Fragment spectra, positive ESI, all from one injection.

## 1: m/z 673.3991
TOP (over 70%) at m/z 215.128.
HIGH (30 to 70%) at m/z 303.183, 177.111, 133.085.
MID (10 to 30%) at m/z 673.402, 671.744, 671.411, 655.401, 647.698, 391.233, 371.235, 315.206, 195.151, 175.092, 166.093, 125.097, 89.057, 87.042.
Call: Ion formula probably C31H61O15+. A better scan would help confirm this. It comes off at 243 s.

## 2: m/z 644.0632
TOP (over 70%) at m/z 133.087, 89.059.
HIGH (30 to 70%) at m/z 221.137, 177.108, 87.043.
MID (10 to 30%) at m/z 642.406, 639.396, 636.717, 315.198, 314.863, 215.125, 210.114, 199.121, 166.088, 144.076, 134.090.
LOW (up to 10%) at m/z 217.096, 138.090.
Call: By mass alone: 144.076 C5H10N3O2+, 133.087 C6H13O3+, 89.059 C4H9O2+. Possible markers: 133.087 (polyethylene glycol unit), 89.059 (polyethylene glycol unit). No formula scored well. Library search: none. It comes off at 243 s.

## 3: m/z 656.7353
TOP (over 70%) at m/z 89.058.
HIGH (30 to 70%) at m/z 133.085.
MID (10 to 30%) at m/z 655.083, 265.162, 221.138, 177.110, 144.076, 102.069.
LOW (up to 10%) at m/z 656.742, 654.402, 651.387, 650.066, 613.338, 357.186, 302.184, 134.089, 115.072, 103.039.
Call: By mass alone: 144.076 C5H10N3O2+, 103.039 C4H7O3+. No formula scored well. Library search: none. It comes off at 244 s.

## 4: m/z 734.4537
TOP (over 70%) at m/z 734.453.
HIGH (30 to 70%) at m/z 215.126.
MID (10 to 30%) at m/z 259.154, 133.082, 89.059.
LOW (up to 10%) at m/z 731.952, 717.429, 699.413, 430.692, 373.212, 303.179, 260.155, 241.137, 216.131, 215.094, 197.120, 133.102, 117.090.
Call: C33H68NO16+; most likely C33H64O16 as [M+NH4]+. No structure assigned. Confidence 0.89. It comes off at 245 s.
Assigned peaks: 89.059: C4H9O2+; 117.090: C6H13O2+; 197.120: C14H15N+•; 215.126: C11H19O4+; 259.154: C13H23O5+; 303.179: C15H27O6+; 699.413: C33H63O15+ (H2O + NH3 lost); 717.429: C33H65O16+ (NH3 lost); 734.453: precursor
Ranked candidates for C33H64O16 [M+NH4]+: O=C(O)CCCCCCCC(=O)OCCOCCOCCOCCOCCOCCOCCOCCOCCOCCOCCOCCO (in silico) (19%); other (81%)

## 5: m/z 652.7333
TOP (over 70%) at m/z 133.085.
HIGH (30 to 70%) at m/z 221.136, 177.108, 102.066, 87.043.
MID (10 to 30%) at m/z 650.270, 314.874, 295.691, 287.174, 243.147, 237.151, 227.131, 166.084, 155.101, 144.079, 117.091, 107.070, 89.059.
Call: By mass alone: 117.091 C6H13O2+, 107.070 C4H11O3+, 89.059 C4H9O2+, 87.043 C4H7O2+. No formula scored well. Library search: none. It comes off at 245 s.

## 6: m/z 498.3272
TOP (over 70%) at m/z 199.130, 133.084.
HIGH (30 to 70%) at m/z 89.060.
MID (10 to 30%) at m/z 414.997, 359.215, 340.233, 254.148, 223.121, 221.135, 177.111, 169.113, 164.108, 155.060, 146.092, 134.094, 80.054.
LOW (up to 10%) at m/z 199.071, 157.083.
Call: Ion formula probably C23H48NO10+. A better scan would help confirm this. Some main peaks are unassigned, so the spectrum may be mixed. It comes off at 246 s.

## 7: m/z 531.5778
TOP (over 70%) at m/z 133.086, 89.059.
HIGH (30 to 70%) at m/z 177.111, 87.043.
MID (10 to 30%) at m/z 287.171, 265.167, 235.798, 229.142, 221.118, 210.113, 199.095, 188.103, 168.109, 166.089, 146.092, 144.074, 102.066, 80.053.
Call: By mass alone: 146.092 C5H12N3O2+, 133.086 C6H13O3+, 89.059 C4H9O2+, 87.043 C4H7O2+. Possible markers: 133.086 (polyethylene glycol unit), 89.059 (polyethylene glycol unit). No formula scored well. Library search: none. It comes off at 247 s.

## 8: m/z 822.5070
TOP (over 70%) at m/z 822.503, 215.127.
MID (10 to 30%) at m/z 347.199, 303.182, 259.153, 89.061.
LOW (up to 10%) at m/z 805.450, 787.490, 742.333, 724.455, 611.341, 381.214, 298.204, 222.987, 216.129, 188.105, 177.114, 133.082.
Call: Ion formula probably C37H76NO18+. A better scan would help confirm this. Confidence 0.87. It comes off at 248 s.
Assigned peaks: 188.105: C12H14NO+; 215.127: C11H19O4+; 259.153: C13H23O5+; 303.182: C18H25NO3+•; 347.199: C24H27O2+; 822.503: precursor

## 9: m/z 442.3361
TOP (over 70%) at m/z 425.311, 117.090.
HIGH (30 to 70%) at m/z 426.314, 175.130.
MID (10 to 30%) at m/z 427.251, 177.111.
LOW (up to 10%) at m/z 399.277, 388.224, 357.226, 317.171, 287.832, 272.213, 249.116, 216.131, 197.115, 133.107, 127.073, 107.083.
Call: Tentatively PPG (7), CC(O)COC(C)COC(C)COC(C)COC(C)COC(C)COC(C)CO or a related isomer (C21H44O8, [M+NH4]+). Confidence 0.64. It comes off at 248 s.
Assigned peaks: 117.090: C6H13O2+; 425.311: C21H45O8+ (NH3 lost)
Ranked candidates for C21H44O8 [M+NH4]+: PPG (7), CC(O)COC(C)COC(C)COC(C)COC(C)COC(C)COC(C)CO (43%); CC(O)COCC(C)OCC(C)OCC(C)OCC(C)OCC(C)OCC(C)O (4%); other (53%)

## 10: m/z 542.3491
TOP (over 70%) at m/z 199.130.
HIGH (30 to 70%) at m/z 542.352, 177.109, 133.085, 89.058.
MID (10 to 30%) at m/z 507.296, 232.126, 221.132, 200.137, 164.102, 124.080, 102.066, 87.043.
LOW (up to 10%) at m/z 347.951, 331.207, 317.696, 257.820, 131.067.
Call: By mass alone: 87.043 C4H7O2+. No formula scored well. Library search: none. It comes off at 249 s.

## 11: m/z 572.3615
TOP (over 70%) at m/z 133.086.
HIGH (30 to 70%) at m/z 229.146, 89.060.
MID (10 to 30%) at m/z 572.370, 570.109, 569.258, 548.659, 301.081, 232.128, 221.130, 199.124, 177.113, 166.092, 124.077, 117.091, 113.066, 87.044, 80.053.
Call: Ion formula probably C26H54NO12+. A better scan would help confirm this. It comes off at 251 s.

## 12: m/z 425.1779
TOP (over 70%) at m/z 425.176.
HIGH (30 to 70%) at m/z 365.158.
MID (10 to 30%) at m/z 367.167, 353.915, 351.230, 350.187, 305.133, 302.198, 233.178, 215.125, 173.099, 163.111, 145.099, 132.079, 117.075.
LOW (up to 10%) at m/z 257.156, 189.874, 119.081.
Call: Ion formula probably C19H30NaO9+. This ion alone may not settle the call. It comes off at 252 s.

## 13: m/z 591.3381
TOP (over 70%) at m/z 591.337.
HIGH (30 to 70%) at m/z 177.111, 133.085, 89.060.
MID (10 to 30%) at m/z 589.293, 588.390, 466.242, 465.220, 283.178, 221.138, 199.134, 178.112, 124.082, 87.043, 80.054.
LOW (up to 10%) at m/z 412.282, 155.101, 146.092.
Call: Ion formula probably C29H51O12+. A better scan would help confirm this. It comes off at 252 s.

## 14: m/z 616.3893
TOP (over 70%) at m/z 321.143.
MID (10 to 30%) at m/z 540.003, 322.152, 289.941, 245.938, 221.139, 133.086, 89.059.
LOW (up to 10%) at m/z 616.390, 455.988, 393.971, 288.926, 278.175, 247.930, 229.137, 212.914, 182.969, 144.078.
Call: Ion formula probably C28H58NO13+. A better scan would help confirm this. Confidence 0.79. It comes off at 253 s.
Assigned peaks: 89.059: C4H9O2+; 133.086: C6H13O3+; 221.139: C10H21O5+; 278.175: C16H24NO3+; 616.390: precursor

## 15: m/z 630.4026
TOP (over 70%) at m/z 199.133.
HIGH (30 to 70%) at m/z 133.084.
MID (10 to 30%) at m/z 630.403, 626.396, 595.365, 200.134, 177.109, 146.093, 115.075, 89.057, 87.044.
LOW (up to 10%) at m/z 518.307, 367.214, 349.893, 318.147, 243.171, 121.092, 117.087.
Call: C29H60NO13+; most likely C29H56O13 as [M+NH4]+. No structure assigned. A better scan would help confirm this. Confidence 0.72. It comes off at 254 s.
Assigned peaks: 87.044: C4H7O2+; 115.075: C6H11O2+; 199.133: C11H19O3+; 318.147: C21H20NO2+; 595.365: C29H55O12+ (H2O + NH3 lost); 630.403: precursor

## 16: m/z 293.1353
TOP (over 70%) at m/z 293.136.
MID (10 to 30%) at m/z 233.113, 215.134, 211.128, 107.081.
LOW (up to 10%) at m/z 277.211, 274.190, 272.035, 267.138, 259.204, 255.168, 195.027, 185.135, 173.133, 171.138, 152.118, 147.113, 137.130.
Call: Ion formula probably C14H22NaO5+. A better scan would help confirm this. It comes off at 256 s.

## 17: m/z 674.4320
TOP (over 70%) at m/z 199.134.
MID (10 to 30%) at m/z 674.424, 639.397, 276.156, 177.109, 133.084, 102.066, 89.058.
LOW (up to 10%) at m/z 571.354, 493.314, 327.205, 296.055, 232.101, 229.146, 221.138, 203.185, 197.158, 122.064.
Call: Ion formula probably C31H64NO14+. A better scan would help confirm this. Confidence 0.77. It comes off at 257 s.
Assigned peaks: 199.134: C14H17N+•; 221.138: C10H21O5+; 639.397: C31H59O13+ (H2O + NH3 lost); 674.424: precursor

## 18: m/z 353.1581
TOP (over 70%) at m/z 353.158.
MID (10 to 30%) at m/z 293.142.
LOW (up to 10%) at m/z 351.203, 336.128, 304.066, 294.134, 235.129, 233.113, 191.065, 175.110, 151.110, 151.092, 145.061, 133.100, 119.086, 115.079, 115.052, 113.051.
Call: Ion formula probably C16H26NaO7+. A better scan would help confirm this. It comes off at 257 s.

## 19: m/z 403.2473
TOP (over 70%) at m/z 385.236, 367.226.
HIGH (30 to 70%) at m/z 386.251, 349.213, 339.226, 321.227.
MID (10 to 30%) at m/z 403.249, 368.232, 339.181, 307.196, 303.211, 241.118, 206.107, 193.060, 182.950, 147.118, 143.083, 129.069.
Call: Composition C24H35O5+; not identified further. It comes off at 258 s.

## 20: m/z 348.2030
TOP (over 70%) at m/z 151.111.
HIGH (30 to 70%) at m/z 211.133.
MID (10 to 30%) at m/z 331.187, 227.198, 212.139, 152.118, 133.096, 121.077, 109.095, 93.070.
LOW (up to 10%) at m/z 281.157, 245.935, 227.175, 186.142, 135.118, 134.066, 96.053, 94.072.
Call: Ion formula probably C16H30NO7+. A better scan would help confirm this. Confidence 0.83. It comes off at 258 s.
Assigned peaks: 93.070: C7H9+; 151.111: C10H15O+; 211.133: C12H19O3+; 281.157: C12H25O7+ (C4H5N lost)
Ranked candidates for C16H26O7 [M+NH4]+: Picrocrocin, CC1=C(C=O)C(C)(C)CC(OC2OC(CO)C(O)C(O)C2O)C1 (6%); CCCC1(CCOC(C)=O)CC(OC(C)=O)C(COC(C)=O)O1 (4%); other (90%)

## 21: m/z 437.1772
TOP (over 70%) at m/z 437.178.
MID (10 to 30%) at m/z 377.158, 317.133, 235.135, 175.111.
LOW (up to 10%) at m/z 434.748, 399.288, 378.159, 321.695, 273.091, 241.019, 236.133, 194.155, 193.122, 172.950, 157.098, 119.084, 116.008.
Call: Ion formula probably C20H30NaO9+. It comes off at 258 s.

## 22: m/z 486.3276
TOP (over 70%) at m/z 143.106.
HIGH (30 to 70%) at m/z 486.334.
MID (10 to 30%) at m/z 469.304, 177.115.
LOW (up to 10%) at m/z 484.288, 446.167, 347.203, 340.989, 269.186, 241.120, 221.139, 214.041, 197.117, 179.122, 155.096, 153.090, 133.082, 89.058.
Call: C22H48NO10+; most likely C22H44O10 as [M+NH4]+. No structure assigned. A better scan would help confirm this. Confidence 0.90. It comes off at 260 s.
Assigned peaks: 143.106: C8H15O2+; 153.090: C9H13O2+; 197.117: C11H17O3+; 221.139: C10H21O5+
Ranked candidates for C22H44O10 [M+NH4]+: CCCCCC(=O)OCCOCCOCCOCCOCCOCCOCCOCCO (37%); other (63%)

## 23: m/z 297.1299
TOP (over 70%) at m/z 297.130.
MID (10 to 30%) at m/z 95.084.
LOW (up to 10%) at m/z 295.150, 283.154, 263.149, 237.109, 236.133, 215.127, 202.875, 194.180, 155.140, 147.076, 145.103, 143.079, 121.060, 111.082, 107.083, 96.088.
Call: Composition C13H22NaO6+; not identified further. A better scan would help confirm this. It comes off at 262 s.

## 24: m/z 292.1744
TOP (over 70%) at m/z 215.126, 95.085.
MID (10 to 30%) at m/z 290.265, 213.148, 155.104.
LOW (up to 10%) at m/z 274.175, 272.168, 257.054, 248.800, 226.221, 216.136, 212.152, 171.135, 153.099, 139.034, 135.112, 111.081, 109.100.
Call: C13H26NO6+; most likely C13H22O6 as [M+NH4]+. No structure assigned. A better scan would help confirm this. Confidence 0.74. It comes off at 262 s.
Assigned peaks: 95.085: C7H11+; 111.081: C7H11O+; 213.148: C12H21O3+ (CH5NO3 lost)

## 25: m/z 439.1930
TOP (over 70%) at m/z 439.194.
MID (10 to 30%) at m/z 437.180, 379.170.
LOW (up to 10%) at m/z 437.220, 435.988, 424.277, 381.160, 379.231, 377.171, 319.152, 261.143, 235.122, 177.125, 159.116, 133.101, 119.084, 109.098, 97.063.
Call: Ion formula probably C20H32NaO9+. It comes off at 263 s.

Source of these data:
Sample origin: Homo sapiens
Mass spectrometer: maXis
Study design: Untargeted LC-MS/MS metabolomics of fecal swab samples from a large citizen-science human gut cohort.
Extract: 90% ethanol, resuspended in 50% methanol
Material: feces
Clinical group: healthy
Project: AmericanGut3K dataset
